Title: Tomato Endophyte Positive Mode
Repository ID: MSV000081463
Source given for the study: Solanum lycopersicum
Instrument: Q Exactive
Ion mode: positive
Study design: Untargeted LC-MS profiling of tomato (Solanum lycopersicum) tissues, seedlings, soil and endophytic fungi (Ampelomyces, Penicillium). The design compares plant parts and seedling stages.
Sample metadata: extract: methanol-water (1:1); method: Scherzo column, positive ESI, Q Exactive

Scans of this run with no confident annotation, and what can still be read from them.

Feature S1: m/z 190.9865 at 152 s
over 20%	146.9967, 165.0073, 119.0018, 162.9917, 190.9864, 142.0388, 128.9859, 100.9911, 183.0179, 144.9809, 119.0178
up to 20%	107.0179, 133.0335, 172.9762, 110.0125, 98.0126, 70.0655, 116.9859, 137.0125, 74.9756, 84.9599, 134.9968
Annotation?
Reads as calcium adduct ion (CaC4H7O6+).

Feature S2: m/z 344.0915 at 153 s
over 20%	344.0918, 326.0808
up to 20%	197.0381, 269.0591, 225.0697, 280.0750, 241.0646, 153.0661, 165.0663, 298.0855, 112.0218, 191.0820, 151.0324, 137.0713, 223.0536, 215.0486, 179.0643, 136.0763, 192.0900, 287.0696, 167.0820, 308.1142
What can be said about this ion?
Likely formula C13H17N3O6S ([M+H]+, ion C13H18N3O6S+).
Peak assignments: 344.0918 = C13H18N3O6S+ (precursor); 326.0808 = C13H16N3O5S+ (H2O lost); 298.0855 = C12H16N3O4S+ (CH2O2 lost); 280.0750 = C12H14N3O3S+ (CH2O2 + H2O lost); 269.0591 = C11H13N2O4S+ (C2H5NO2 lost); 241.0646 = C10H13N2O3S+; 225.0697 = C10H13N2O2S+; 223.0536 = C10H11N2O2S+; 197.0381 = C8H9N2O2S+; 191.0820 = C10H11N2O2+; 165.0663 = C8H9N2O2+; 153.0661 = C7H9N2O2+; 151.0324 = C7H7N2S+; 137.0713 = C7H9N2O+; 112.0218 = C5H6NS+

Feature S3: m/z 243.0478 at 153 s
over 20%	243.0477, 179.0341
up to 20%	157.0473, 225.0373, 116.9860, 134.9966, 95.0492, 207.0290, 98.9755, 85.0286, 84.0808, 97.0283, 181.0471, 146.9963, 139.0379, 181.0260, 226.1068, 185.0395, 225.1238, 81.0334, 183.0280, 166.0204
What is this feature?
Losses from the precursor: H2O to 225.0373, C3H2O3 to 157.0473. Low-mass fragments fit 85.0286 C4H5O2+.

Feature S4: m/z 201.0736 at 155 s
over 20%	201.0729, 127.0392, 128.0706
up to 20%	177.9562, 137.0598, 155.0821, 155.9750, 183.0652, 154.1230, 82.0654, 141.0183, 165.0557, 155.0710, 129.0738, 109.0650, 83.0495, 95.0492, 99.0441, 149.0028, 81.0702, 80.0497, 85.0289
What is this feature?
Low-mass fragments fit 155.0821 C7H11N2O2+, 127.0392 C6H7O3+, 82.0654 C5H8N+, 80.0497 C5H6N+.

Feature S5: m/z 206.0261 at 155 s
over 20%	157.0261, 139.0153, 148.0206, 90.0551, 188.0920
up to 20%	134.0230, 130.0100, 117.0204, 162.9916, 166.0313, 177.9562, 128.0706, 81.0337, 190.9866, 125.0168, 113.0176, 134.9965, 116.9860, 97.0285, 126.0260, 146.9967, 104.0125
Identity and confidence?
Low-mass fragments fit 81.0337 C5H5O+.

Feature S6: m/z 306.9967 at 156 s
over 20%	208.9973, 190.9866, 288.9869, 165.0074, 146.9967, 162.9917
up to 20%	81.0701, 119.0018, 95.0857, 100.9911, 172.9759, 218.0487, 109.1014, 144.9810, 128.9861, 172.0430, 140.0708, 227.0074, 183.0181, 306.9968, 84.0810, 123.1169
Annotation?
Reads as calcium adduct ion (CaC8H11O10+).

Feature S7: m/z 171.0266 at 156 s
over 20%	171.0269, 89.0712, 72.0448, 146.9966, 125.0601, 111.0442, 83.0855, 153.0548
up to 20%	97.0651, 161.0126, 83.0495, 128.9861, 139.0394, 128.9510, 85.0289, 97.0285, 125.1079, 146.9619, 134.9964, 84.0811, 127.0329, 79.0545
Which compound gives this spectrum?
Tentative composition C5H8NaO5+. This ion alone may not settle the call. Much of the strong signal is not assigned to this ion.

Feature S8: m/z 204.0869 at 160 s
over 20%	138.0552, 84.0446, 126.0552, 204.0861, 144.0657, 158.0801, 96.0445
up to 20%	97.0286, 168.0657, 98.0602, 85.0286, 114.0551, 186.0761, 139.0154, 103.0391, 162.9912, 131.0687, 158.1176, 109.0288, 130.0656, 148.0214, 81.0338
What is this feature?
[M+H-H2O]+ of C8H15NO6; probably N-acetylglucosamine, CC(=O)NC1C(O)OC(CO)C(O)C1O or a near isomer.
Chance of each structure for C8H15NO6 [M+H-H2O]+: 0.44 N-acetylglucosamine, CC(=O)NC1C(O)OC(CO)C(O)C1O; 0.05 N-Acetyl-D-Mannosamine, CC(=O)NC(C=O)C(O)C(O)C(O)CO; 0.51 not listed
Peak assignments: 204.0861 = C8H14NO5+ (precursor); 186.0761 = C8H12NO4+ (H2O lost); 168.0657 = C8H10NO3+ (2 H2O lost); 144.0657 = C6H10NO3+ (C2H4O2 lost); 138.0552 = C7H8NO2+ (CH6O3 lost); 126.0552 = C6H8NO2+ (C2H6O3 lost); 114.0551 = C5H8NO2+ (C3H6O3 lost); 109.0288 = C6H5O2+ (C2H9NO3 lost); 103.0391 = C4H7O3+; 98.0602 = C5H8NO+; 97.0286 = C5H5O2+; 96.0445 = C5H6NO+; 85.0286 = C4H5O2+; 84.0446 = C4H6NO+; 81.0338 = C5H5O+

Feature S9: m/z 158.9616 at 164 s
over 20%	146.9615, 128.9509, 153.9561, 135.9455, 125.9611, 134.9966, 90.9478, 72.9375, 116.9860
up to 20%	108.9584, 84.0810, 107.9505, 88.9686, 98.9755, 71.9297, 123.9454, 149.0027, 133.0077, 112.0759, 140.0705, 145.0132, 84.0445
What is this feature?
Reads as inorganic or metal-containing ion.

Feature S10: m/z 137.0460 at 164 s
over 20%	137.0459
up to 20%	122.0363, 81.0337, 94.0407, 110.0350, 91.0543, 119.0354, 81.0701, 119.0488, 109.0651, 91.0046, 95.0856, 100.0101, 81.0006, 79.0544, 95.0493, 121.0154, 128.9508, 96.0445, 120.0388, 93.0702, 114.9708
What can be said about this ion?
Likely formula C5H4N4O ([M+H]+, ion C5H5N4O+).

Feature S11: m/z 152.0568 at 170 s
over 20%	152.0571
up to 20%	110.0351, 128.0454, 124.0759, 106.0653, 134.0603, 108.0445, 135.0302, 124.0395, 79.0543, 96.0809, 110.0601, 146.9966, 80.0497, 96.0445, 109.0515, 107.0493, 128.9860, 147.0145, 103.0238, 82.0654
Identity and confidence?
The ion is C5H6N5O+.

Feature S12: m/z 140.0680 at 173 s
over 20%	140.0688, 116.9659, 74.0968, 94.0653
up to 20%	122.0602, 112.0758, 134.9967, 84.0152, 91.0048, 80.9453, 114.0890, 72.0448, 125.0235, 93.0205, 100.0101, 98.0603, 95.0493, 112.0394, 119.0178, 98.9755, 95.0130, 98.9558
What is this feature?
Reads as inorganic or metal-containing ion. A better scan would help confirm this.

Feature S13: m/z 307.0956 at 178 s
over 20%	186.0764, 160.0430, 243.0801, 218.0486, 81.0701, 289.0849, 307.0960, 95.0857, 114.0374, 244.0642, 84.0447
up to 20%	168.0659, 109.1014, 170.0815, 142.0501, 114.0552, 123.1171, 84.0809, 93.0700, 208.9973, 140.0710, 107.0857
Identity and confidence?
Tentative composition C11H19N2O6S+.
Peak assignments: 307.0960 = C11H19N2O6S+ (precursor); 289.0849 = C11H17N2O5S+ (H2O lost); 244.0642 = C10H14NO4S+ (CH5NO2 lost); 243.0801 = C10H15N2O3S+ (CH2O2 + H2O lost); 218.0486 = C8H12NO4S+ (C3H7NO2 lost); 186.0764 = C8H12NO4+; 170.0815 = C8H12NO3+; 168.0659 = C8H10NO3+; 160.0430 = C6H10NO2S+; 142.0501 = C6H8NO3+; 140.0710 = C7H10NO2+; 123.1171 = C9H15+; 114.0552 = C5H8NO2+; 114.0374 = C5H8NS+; 109.1014 = C8H13+; 107.0857 = C8H11+; 95.0857 = C7H11+; 93.0700 = C7H9+; 84.0809 = C5H10N+; 84.0447 = C4H6NO+; 81.0701 = C6H9+

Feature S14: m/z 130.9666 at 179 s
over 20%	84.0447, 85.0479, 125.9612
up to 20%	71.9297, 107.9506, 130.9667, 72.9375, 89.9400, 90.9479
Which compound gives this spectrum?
Reads as iron adduct ion (FeC2H5NO2+).

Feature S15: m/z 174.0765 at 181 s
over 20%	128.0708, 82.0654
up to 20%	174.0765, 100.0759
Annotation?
Likely formula C7H11NO4 ([M+H]+, ion C7H12NO4+).
Peak assignments: 174.0765 = C7H12NO4+ (precursor); 128.0708 = C6H10NO2+ (CH2O2 lost); 82.0654 = C5H8N+ (C2H4O4 lost)

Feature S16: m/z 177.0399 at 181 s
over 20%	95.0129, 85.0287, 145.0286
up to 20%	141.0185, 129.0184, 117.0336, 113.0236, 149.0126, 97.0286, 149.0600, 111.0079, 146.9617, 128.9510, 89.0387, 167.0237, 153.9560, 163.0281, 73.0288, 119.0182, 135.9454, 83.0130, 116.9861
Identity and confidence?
[M+H]+ of C6H8O6; probably Ascorbic acid, O=C1OC(C(O)CO)C(O)=C1O or a near isomer. Likely class: Dihydrofurans.
Chance of each structure for C6H8O6 [M+H]+: 0.42 Ascorbic acid, O=C1OC(C(O)CO)C(O)=C1O; 0.04 3,4,5-trihydroxy-2-(hydroxymethyl)-2,3-dihydropyran-6-one, O=C1OC(CO)C(O)C(O)=C1O; 0.54 not listed
Peak assignments: 141.0185 = C6H5O4+ (2 H2O lost); 129.0184 = C5H5O4+ (CH4O2 lost); 113.0236 = C5H5O3+ (CH2O2 + H2O lost); 111.0079 = C5H3O3+ (CH6O3 lost); 97.0286 = C5H5O2+ (CH4O4 lost); 95.0129 = C5H3O2+ (CH6O4 lost); 85.0287 = C4H5O2+ (C2H4O4 lost)

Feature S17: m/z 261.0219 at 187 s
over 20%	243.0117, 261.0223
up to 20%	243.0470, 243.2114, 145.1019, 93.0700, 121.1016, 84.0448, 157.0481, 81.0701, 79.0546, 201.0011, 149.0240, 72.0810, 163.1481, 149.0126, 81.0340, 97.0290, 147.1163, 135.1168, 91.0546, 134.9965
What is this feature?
Likely formula C7H10O9 ([M+Na]+, ion C7H10NaO9+).
Peak assignments: 261.0223 = C7H10NaO9+ (precursor); 243.0117 = C7H8NaO8+ (H2O lost)

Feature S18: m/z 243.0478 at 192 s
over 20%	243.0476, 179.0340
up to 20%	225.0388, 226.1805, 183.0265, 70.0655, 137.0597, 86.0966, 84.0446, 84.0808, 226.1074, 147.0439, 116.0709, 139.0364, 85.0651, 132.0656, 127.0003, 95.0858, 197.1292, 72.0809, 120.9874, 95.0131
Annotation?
Losses from the precursor: C2H4O2 to 183.0265. Low-mass fragments fit 85.0651 C5H9O+, 84.0446 C4H6NO+. Commonly read as 84.0446 (glutamate or glutamine fragment), though other structures fit.

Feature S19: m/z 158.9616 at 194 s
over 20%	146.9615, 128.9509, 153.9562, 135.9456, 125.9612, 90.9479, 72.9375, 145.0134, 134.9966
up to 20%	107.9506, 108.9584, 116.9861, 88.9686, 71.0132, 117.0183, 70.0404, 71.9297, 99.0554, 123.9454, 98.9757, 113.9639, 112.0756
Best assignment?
Reads as inorganic or metal-containing ion.

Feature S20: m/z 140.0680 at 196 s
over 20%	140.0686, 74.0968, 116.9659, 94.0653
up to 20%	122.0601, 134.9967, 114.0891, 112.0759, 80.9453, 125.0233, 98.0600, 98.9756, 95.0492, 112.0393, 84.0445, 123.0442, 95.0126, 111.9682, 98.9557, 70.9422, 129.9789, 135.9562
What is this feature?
Reads as inorganic or metal-containing ion. A better scan would help confirm this.

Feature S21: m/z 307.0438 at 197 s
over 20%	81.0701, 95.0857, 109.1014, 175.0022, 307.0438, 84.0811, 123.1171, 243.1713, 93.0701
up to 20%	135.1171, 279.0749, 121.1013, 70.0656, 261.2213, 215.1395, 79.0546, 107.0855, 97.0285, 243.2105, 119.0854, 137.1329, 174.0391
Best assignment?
Tentatively Inosine, O=c1nc[nH]c2c1ncn2C1OC(CO)C(O)C1O (C10H12N4O5, [M+K]+). This ion alone may not settle the call.
Peak assignments: 307.0438 = C10H12KN4O5+ (precursor); 175.0022 = C5H4KN4O+; 174.0391 = C6H8NO5+; 107.0855 = C8H11+; 97.0285 = C5H5O2+; 95.0857 = C7H11+; 93.0701 = C7H9+; 84.0811 = C5H10N+; 81.0701 = C6H9+; 79.0546 = C6H7+; 70.0656 = C4H8N+

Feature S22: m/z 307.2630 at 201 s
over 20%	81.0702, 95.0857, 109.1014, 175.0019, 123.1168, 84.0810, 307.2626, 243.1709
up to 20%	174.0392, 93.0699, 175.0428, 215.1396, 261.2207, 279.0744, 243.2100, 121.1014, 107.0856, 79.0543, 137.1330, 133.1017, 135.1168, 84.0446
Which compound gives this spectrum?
Losses from the precursor: C2H6O to 261.2207. Low-mass fragments fit 137.1330 C10H17+, 135.1168 C10H15+, 133.1017 C10H13+, 123.1168 C9H15+, 109.1014 C8H13+, 107.0856 C8H11+, 95.0857 C7H11+, 93.0699 C7H9+, 84.0810 C5H10N+, 84.0446 C4H6NO+, 81.0702 C6H9+, 79.0543 C6H7+. Commonly read as 84.0810 (lysine or pipecolate immonium), though other structures fit.
